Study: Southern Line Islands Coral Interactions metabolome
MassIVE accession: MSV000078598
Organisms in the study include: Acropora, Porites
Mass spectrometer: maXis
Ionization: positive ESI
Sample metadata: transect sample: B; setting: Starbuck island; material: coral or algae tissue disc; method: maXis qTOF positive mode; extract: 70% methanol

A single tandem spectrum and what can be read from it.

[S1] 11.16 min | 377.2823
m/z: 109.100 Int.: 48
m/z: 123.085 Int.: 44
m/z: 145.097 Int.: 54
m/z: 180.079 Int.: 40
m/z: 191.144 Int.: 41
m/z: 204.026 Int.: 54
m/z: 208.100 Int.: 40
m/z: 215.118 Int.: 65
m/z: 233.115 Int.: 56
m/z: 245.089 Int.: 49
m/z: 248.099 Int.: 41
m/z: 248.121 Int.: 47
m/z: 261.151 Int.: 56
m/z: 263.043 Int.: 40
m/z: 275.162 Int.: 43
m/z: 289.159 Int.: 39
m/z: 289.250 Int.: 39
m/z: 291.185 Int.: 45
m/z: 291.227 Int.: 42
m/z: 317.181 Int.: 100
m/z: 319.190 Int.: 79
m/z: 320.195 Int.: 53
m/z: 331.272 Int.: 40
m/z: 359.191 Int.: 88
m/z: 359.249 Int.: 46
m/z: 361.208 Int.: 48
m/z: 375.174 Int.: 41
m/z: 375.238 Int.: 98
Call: Best ion formula, uncertain: C22H37N2O3+. The call may need more than this one scan. Much of the strong signal is not assigned to this ion.
